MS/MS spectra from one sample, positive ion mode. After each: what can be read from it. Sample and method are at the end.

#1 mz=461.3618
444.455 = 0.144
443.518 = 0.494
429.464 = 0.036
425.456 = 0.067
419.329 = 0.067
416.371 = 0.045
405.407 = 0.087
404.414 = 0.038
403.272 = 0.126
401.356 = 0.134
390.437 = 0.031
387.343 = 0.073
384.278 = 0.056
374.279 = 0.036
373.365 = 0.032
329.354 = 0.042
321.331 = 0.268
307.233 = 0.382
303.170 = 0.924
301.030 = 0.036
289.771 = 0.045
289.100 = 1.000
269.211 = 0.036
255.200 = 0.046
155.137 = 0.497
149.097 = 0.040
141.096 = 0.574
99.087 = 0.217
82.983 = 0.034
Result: The ion is C29H49O4+. This scan alone may not settle the call. Some main peaks are unassigned, so the spectrum may be mixed. Eluted at 78.1 min.

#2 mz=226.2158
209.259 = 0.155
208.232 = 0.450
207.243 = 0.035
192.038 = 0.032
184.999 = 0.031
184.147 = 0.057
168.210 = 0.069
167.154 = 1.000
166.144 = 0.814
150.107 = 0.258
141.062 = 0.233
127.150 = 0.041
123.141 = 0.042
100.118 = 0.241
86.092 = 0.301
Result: Best ion formula, uncertain: C14H28NO+. This scan alone may not settle the call. Some main peaks are unassigned, so the spectrum may be mixed. Eluted at 78.2 min.

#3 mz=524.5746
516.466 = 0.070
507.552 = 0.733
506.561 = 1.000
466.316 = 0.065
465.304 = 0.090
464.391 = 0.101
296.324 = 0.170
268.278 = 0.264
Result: Best ion formula, uncertain: C35H74NO+. Eluted at 78.3 min.

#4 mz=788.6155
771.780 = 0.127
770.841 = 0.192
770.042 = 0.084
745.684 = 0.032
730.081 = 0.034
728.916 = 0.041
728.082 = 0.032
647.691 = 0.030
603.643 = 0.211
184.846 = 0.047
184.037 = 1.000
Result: C44H87NO8P+; most likely C44H86NO8P as [M+H]+. No structure assigned. This scan alone may not settle the call. Eluted at 78.5 min.
Fragment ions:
  603.643 C42H83O+
  184.037 C4H11NO5P+

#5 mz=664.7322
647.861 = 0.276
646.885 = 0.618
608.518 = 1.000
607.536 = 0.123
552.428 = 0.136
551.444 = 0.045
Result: Reads as inorganic or metal-containing ion. Eluted at 79.0 min.

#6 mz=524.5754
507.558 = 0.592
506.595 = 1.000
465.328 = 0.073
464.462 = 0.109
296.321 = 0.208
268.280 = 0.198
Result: Best ion formula, uncertain: C35H74NO+. Eluted at 79.3 min.

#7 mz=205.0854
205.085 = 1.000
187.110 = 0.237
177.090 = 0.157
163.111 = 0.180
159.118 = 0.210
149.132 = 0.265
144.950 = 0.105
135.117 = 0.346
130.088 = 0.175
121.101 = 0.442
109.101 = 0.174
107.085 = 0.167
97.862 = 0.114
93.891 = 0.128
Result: Losses from the precursor: CO to 177.090. Fragments with one fitting formula: 107.085 C8H11+. Eluted at 79.4 min.

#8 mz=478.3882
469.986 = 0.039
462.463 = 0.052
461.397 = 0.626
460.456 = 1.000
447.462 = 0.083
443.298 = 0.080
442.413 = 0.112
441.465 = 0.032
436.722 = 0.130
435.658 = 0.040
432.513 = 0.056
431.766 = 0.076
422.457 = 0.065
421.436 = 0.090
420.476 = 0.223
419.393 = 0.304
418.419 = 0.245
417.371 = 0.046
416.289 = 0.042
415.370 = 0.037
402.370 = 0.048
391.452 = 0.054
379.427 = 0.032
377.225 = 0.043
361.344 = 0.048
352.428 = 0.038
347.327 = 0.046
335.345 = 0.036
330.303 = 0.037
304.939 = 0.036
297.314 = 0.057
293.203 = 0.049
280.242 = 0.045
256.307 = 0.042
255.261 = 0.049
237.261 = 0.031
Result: The ion is C29H52NO4+. This scan alone may not settle the call. Some main peaks are unassigned, so the spectrum may be mixed. Eluted at 79.5 min.

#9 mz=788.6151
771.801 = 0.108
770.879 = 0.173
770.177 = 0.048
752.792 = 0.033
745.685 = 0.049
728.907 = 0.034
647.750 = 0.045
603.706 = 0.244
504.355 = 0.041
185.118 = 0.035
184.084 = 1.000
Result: Best ion formula, uncertain: C44H87NO8P+. Some main peaks are unassigned, so the spectrum may be mixed. Eluted at 79.7 min.

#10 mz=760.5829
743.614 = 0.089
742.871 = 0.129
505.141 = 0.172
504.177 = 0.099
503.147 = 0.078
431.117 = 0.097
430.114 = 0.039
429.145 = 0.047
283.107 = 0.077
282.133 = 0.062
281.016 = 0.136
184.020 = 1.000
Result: Best ion formula, uncertain: C42H83NO8P+. Eluted at 81.1 min.

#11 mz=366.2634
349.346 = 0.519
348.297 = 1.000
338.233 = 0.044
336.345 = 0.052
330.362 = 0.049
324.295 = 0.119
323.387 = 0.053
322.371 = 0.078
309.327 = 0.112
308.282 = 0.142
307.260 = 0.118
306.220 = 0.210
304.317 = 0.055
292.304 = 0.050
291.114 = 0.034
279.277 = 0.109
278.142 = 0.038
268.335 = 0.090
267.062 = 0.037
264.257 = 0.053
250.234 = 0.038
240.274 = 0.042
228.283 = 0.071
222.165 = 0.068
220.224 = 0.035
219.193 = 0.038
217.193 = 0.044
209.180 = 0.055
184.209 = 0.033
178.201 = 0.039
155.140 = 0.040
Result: Best ion formula, uncertain: C21H36NO4+. Some main peaks are unassigned, so the spectrum may be mixed. Eluted at 81.3 min.

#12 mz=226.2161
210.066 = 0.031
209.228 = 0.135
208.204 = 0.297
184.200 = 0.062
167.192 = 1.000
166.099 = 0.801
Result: Best ion formula, uncertain: C14H28NO+. This scan alone may not settle the call. Some main peaks are unassigned, so the spectrum may be mixed. Eluted at 81.5 min.

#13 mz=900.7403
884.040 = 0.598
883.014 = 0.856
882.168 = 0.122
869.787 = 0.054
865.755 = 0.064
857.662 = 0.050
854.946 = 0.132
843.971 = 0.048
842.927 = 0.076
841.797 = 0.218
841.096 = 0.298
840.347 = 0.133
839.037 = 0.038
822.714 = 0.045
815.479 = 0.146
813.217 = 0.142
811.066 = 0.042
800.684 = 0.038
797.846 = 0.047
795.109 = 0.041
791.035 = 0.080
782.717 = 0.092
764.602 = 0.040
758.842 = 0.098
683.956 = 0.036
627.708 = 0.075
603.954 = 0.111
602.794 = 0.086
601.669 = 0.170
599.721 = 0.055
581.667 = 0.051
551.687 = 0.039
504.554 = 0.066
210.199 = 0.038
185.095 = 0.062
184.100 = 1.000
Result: Best ion formula, uncertain: C52H103NO8P+. Eluted at 81.6 min.

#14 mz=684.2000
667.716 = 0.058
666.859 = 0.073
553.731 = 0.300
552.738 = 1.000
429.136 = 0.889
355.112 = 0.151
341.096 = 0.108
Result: Reads as siloxane background ion. This scan alone may not settle the call. Eluted at 82.0 min.

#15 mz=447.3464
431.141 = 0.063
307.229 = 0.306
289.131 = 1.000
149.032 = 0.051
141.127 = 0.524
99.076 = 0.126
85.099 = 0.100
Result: Best ion formula, uncertain: C28H47O4+. Some main peaks are unassigned, so the spectrum may be mixed. Eluted at 82.2 min.

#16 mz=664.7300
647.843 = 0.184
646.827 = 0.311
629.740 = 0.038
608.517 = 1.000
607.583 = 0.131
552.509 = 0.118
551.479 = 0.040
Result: Reads as inorganic or metal-containing ion. Eluted at 82.3 min.

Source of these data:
Species: Homo sapiens
Mass spectrometer: LTQ Orbitrap Velos
Preparation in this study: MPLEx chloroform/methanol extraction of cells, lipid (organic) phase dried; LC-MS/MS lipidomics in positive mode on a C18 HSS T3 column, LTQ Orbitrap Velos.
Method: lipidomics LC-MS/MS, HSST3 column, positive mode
Treatment: icMERS-CoV infection
Material: primary lung fibroblasts
Time: 24 h
Study: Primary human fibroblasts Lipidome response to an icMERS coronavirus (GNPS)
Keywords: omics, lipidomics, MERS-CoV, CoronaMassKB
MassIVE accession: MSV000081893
